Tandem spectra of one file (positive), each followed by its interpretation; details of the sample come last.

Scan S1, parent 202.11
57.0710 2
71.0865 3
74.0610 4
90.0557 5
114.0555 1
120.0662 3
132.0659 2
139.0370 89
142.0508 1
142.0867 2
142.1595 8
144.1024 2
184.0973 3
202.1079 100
Fragments with one fitting formula: 90.0557 C3H8NO2+. No confident formula. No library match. tR 2.8 min.

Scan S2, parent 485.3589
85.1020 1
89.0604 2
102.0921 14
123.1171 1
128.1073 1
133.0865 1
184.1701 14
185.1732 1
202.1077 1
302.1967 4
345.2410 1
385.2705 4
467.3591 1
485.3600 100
Fragments with one fitting formula: 133.0865 C6H13O3+, 128.1073 C7H14NO+, 123.1171 C9H15+, 102.0921 C5H12NO+, 89.0604 C4H9O2+, 85.1020 C6H13+. No confident formula. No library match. tR 2.9 min.

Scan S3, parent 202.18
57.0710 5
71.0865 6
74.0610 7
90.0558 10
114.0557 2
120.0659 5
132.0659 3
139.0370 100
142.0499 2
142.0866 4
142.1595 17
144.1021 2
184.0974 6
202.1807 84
Fragments with one fitting formula: 142.1595 C9H20N+, 90.0558 C3H8NO2+, 74.0610 C3H8NO+, 71.0865 C5H11+. No confident formula. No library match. tR 2.9 min.

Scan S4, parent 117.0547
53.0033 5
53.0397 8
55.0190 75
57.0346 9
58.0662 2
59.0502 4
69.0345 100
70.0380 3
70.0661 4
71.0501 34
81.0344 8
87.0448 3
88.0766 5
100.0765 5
Fragments with one fitting formula: 71.0501 C4H7O+, 69.0345 C4H5O+. No confident formula. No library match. tR 2.9 min.

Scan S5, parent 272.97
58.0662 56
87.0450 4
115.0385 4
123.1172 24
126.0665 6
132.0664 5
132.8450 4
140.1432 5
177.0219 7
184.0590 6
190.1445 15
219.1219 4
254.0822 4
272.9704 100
No confident formula. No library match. tR 2.9 min.

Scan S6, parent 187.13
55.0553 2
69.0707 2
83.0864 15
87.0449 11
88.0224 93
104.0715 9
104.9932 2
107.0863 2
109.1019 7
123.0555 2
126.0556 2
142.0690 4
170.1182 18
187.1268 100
No confident formula. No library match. tR 2.9 min.

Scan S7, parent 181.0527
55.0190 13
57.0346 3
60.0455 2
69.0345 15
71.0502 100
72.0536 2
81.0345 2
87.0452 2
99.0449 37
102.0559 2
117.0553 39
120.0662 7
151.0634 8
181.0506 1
Fragments with one fitting formula: 120.0662 C4H10NO3+, 117.0553 C5H9O3+, 71.0502 C4H7O+. No confident formula. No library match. tR 2.9 min.

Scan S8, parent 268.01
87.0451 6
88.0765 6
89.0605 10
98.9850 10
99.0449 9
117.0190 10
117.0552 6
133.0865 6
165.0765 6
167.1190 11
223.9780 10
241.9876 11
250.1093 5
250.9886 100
Reads as inorganic or metal-containing ion. A better scan would help confirm this. Confidence 0.78. tR 2.9 min.

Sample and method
Species: Avena barbata
Mass spectrometer: Q Exactive
Preparation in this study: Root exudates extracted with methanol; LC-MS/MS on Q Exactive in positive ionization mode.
This injection: method: positive mode, MS/MS, Q Exactive; setting: hydroponic culture; time: 3 weeks; material: root exudate; extract: methanol
Title: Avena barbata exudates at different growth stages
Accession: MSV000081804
